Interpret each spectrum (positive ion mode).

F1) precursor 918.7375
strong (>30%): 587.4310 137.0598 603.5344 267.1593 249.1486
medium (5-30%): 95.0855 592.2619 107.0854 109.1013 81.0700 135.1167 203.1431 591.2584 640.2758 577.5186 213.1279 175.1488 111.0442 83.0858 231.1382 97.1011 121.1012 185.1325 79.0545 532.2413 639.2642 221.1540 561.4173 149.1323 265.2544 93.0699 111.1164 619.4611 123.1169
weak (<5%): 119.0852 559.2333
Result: Low-mass fragments fit 149.1323 C11H17+, 135.1167 C10H15+, 123.1169 C9H15+, 121.1012 C9H13+, 111.1164 C8H15+, 111.0442 C6H7O2+, 109.1013 C8H13+, 107.0854 C8H11+, 97.1011 C7H13+, 95.0855 C7H11+, 93.0699 C7H9+, 83.0858 C6H11+, 81.0700 C6H9+, 79.0545 C6H7+. Formula: undetermined. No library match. Retention time: 12.0 min.

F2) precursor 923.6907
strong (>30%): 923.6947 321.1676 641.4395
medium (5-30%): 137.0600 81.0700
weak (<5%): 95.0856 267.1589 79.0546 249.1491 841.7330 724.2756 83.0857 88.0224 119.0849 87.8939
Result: Low-mass fragments fit 137.0600 C8H9O2+, 95.0856 C7H11+, 81.0700 C6H9+. Formula: undetermined. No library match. Retention time: 12.0 min.

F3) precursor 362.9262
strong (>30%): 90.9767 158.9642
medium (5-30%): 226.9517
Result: Reads as salt cluster ion (C5H5O10Na6+). Retention time: 12.0 min.

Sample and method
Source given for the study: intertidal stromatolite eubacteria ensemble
Mass spectrometer: Q Exactive
Preparation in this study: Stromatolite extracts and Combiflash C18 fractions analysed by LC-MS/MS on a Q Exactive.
Setting: intertidal pool
Title: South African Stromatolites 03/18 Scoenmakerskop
